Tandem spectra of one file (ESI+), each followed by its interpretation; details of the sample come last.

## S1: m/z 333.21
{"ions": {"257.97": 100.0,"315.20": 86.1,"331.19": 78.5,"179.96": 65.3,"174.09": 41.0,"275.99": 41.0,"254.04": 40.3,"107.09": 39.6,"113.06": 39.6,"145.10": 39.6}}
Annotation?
Ion formula probably C20H29O4+. This scan alone may not settle the call. It comes off at 210 s.

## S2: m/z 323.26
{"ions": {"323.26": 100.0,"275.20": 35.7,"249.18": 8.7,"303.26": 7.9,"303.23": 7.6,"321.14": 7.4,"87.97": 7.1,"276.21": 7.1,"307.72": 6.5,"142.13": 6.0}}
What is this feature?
Ion formula probably C20H35O3+. It comes off at 443 s.

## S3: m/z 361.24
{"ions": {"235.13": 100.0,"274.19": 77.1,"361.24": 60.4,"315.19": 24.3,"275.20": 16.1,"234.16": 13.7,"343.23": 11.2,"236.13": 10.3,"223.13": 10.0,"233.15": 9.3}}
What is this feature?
Likely formula C20H34O4 ([M+Na]+, ion C20H34NaO4+). Estimated probability 0.74. It comes off at 435 s.

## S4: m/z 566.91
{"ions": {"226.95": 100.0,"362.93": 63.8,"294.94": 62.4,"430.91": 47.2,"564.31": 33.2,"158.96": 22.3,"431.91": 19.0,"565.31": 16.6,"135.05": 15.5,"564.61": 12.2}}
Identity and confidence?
Reads as inorganic or metal-containing ion. This scan alone may not settle the call. Estimated probability 0.66. It comes off at 630 s.

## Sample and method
Organism or sample type: Cyanobacteria
Instrument: maXis
Preparation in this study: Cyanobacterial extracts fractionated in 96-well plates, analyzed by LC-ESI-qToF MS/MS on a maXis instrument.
Method: LC-ESI-qToF MS/MS, maXis
Project: Cyanobacteria
